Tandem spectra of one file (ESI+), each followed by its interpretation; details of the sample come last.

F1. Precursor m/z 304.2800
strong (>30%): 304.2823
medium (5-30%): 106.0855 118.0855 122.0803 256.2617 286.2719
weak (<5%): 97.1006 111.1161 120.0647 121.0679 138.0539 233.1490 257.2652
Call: Likely formula C17H37NO3 ([M+H]+, ion C17H38NO3+). RT = 11.8 min.
Fragment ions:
m/z 97.1006 C7H13+
m/z 106.0855 C4H12NO2+
m/z 111.1161 C8H15+
m/z 118.0855 C5H12NO2+
m/z 120.0647 C4H10NO3+
m/z 122.0803 C4H12NO3+
m/z 256.2617 C16H34NO+ (CH4O2 lost)
m/z 286.2719 C17H36NO2+ (H2O lost)
m/z 304.2823 C17H38NO3+ (precursor)

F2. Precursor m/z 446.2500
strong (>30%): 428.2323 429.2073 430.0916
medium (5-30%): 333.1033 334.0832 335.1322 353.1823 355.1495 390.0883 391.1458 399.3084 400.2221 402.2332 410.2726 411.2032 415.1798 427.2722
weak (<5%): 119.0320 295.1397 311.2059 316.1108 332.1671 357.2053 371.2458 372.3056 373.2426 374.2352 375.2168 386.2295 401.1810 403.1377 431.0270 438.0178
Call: Best ion formula, uncertain: C25H36NO6+. A better scan would help confirm this. Much of the strong signal is not assigned to this ion. RT = 12.0 min

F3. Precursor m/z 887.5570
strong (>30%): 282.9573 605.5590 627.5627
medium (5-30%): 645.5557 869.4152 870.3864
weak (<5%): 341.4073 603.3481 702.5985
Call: Best ion formula, uncertain: C47H84O13P+. A better scan would help confirm this. RT = 12.0 min.
Fragment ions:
m/z 627.5627 C42H75O3+

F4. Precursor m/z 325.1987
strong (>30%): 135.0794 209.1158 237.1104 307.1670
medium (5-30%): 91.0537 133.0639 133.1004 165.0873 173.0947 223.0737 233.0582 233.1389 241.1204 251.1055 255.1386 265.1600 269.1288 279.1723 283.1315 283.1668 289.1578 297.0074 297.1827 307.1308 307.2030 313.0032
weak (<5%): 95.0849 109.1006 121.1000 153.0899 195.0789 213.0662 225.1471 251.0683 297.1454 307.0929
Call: Best ion formula, uncertain: C18H29O5+. RT = 12.0 min.
Ranked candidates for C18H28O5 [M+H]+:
COCC(=O)c1cc(OC)c(C(C)OCCC(C)C)c(OC)c1: 20%
Hymeglusin, CC(=CC(=O)O)C=C(C)CC(C)CCCCC1OC(=O)C1CO: 7%
something else: 73%
Fragment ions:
m/z 91.0537 C7H7+
m/z 95.0849 C7H11+
m/z 109.1006 C8H13+
m/z 121.1000 C9H13+
m/z 133.0639 C9H9O+
m/z 133.1004 C10H13+
m/z 135.0794 C9H11O+
m/z 153.0899 C9H13O2+
m/z 173.0947 C12H13O+
m/z 209.1158 C12H17O3+
m/z 225.1471 C13H21O3+
m/z 237.1104 C13H17O4+ (C5H12O lost)
m/z 241.1204 C16H17O2+ (C2H12O3 lost)

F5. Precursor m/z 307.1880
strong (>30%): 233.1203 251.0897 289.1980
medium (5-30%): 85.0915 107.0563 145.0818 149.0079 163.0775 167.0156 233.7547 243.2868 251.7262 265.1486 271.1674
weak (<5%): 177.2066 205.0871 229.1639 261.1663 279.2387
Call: Ion formula C18H27O4+; adduct and structure open. A better scan would help confirm this. Much of the strong signal is not assigned to this ion. RT = 12.1 min

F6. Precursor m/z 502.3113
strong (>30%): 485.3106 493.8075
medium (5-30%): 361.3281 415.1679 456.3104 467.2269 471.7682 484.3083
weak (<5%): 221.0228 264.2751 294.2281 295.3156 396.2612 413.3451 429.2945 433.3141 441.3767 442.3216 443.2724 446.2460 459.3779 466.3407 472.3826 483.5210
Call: Best ion formula, uncertain: C29H44NO6+. A better scan would help confirm this. Much of the strong signal is not assigned to this ion. RT = 12.2 min

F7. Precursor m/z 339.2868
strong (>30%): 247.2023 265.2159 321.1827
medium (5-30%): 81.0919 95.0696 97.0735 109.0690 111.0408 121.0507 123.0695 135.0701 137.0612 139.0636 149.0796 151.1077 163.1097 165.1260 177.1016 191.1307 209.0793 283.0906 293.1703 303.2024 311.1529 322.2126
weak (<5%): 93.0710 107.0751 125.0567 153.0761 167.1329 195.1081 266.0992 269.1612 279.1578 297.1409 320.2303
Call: Ion formula C21H39O3+; adduct and structure open. A better scan would help confirm this. Much of the strong signal is not assigned to this ion. RT = 12.3 min

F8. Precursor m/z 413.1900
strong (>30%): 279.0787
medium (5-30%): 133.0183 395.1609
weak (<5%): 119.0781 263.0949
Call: Best ion formula, uncertain: C22H30NaO6+. A better scan would help confirm this. Much of the strong signal is not assigned to this ion. RT = 12.5 min

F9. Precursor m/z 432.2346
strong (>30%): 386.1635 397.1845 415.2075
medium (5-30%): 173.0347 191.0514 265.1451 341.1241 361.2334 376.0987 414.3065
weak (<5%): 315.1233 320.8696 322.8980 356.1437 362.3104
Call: Best ion formula, uncertain: C24H34NO6+. A better scan would help confirm this. RT = 12.6 min

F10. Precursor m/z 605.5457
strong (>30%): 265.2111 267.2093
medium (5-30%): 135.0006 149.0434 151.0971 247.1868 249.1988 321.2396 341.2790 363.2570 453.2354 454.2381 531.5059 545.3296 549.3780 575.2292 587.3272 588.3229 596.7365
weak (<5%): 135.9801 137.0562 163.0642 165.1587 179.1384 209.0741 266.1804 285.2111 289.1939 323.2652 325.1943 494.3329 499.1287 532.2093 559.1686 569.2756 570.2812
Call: Best ion formula, uncertain: C39H73O4+. A better scan would help confirm this. RT = 12.6 min

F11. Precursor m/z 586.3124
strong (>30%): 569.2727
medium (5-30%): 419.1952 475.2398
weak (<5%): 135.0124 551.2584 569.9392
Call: Ion formula C36H44NO6+; adduct and structure open. A better scan would help confirm this. RT = 12.7 min

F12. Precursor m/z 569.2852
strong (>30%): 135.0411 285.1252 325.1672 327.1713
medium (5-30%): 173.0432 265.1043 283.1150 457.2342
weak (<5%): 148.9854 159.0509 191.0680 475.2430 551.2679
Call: Best ion formula, uncertain: C36H41O6+. Class: Benzene and substituted derivatives. A better scan would help confirm this. RT = 12.7 min.
Fragment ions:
m/z 173.0432 C7H9O5+
m/z 265.1043 C14H17O5+
m/z 283.1150 C14H19O6+
m/z 285.1252 C21H17O+
m/z 327.1713 C24H23O+
m/z 457.2342 C30H33O4+

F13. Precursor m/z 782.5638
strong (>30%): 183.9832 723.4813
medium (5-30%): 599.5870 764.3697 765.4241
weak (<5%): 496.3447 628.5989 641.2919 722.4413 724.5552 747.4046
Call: Best ion formula, uncertain: C44H81NO8P+. A better scan would help confirm this. Much of the strong signal is not assigned to this ion. RT = 12.8 min

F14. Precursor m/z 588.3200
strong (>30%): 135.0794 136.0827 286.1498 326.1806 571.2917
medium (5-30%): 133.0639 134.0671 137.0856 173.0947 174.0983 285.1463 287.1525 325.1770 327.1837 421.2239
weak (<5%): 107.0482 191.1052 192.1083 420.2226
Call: Mass differences fit NH3 to 571.2917. RT = 12.8 min

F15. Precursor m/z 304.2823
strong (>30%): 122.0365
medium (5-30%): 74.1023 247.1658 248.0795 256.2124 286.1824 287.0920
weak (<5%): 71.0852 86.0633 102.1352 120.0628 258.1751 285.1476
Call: Best ion formula, uncertain: C17H38NO3+. A better scan would help confirm this. RT = 12.8 min

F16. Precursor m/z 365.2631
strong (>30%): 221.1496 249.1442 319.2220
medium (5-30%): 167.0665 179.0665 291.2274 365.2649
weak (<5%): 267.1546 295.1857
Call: Mass differences fit C2H6O to 319.2220. Formula candidates: C20H36F3O2+ (score 0.20, explains 95%); C20H38NaO4+ (score 0.13, explains 95%). RT = 12.8 min

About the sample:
Species: Homo sapiens
Mass spectrometer: LTQ Orbitrap Velos
Preparation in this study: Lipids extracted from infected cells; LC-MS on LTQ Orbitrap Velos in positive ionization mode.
Time: 72 h post-infection
Method: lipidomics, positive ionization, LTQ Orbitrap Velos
Treatment: mock infection
Dose: MOI 5
Strain: 2B4
Material: cells
Project: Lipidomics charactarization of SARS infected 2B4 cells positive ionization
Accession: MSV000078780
